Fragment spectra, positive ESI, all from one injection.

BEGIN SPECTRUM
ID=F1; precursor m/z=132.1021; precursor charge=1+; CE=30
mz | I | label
69.0702 | 100 | C5H9+ (CH5NO2 lost)
70.9335 | 16 | 
86.0965 | 999 | C5H12N+ (CH2O2 lost)
132.1022 | 40 | C6H14NO2+ precursor
END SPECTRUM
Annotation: Likely formula C6H13NO2 ([M+H]+, ion C6H14NO2+). Eluted at 7.1 min.
Ranked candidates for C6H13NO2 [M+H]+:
  Isoleucine, CCC(C)C(N)C(=O)O 0.30
  Leucine, CC(C)CC(N)C(=O)O 0.14
  Norleucine, CCCCC(N)C(=O)O 0.03
  other 0.53

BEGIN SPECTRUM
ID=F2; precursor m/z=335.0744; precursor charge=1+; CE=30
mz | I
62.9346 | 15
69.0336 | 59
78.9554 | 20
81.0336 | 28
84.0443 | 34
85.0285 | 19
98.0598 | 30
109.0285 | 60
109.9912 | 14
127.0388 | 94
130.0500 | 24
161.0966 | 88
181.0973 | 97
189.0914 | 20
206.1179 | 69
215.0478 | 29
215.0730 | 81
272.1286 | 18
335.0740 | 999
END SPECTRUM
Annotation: Small ions: 130.0500 C5H8NO3+, 127.0388 C6H7O3+, 109.0285 C6H5O2+, 98.0598 C5H8NO+, 85.0285 C4H5O2+, 84.0443 C4H6NO+, 81.0336 C5H5O+, 69.0336 C4H5O+. Commonly read as 84.0443 (glutamate or glutamine fragment), though other structures fit. Eluted at 7.1 min.

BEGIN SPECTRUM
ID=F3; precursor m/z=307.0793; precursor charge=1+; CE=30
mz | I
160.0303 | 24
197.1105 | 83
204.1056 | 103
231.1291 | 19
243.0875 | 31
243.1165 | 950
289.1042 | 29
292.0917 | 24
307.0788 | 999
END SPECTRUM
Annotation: Formula candidates: C19H15O2S+, score 0.11. Eluted at 7.1 min.

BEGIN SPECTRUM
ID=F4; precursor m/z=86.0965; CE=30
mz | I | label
56.0499 | 35 | C3H6N+ (C2H6 lost)
57.0577 | 208 | 
58.0654 | 109 | C3H8N+ (C2H4 lost)
69.0700 | 659 | C5H9+ (NH3 lost)
86.0965 | 999 | C5H12N+ precursor
END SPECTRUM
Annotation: Likely formula C5H11N ([M+H]+, ion C5H12N+). Eluted at 7.1 min.

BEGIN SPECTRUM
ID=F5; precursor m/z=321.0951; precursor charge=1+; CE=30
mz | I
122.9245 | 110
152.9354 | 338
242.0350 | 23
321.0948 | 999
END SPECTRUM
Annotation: Ion formula C11H22KO8+; adduct and structure open. Another ion of the same compound would help confirm this. Eluted at 7.2 min.

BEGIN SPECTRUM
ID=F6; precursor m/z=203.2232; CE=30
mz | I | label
58.0654 | 52 | C3H8N+
65.0058 | 27 | 
72.0809 | 89 | C4H10N+
82.0654 | 13 | 
83.0686 | 13 | 
84.0808 | 51 | C5H10N+
93.0700 | 23 | 
94.0733 | 44 | 
96.0811 | 11 | 
96.0888 | 11 | 
97.0843 | 11 | 
98.0965 | 11 | 
112.1121 | 657 | 
115.1233 | 34 | 
122.1045 | 30 | 
129.1387 | 999 | C7H17N2+ (C3H10N2 lost)
132.1498 | 35 | 
138.1276 | 26 | 
139.1313 | 143 | 
186.1966 | 15 | 
203.2232 | 327 | C10H27N4+ precursor
END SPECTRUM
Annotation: Likely formula C10H26N4 ([M+H]+, ion C10H27N4+). Class: Organonitrogen compounds. Eluted at 7.2 min.
Ranked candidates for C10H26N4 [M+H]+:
  Spermine, NCCCNCCCCNCCCN 0.30
  other 0.70

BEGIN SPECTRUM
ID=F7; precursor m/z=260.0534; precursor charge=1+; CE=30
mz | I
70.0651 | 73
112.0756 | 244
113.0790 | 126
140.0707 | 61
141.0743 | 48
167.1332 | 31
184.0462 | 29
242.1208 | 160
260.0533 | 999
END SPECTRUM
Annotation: Ion formula C11H11NNaO5+; adduct and structure open. Another ion of the same compound would help confirm this. Eluted at 7.2 min.

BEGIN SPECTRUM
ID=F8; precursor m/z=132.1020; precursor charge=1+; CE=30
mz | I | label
69.0701 | 92 | C5H9+ (CH5NO2 lost)
86.0965 | 999 | C5H12N+ (CH2O2 lost)
97.0069 | 14 | 
114.0917 | 26 | 
121.1158 | 14 | 
132.1018 | 131 | C6H14NO2+ precursor
END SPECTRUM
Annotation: [M+H]+ of C6H13NO2; a weak lead is Isoleucine, CCC(C)C(N)C(=O)O or something close to it. Eluted at 7.2 min.
Ranked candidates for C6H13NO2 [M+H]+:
  Isoleucine, CCC(C)C(N)C(=O)O 0.53
  Leucine, CC(C)CC(N)C(=O)O 0.09
  Norleucine, CCCCC(N)C(=O)O 0.03
  other 0.35

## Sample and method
Organism or sample type: Arabidopsis thaliana
MS platform: Thermo Q Exactive HF hybrid Orbitrap
Material: plant tissue
Method: HILIC amide, positive mode
Project: Arabidopsis Nit1 knockout metabolomics
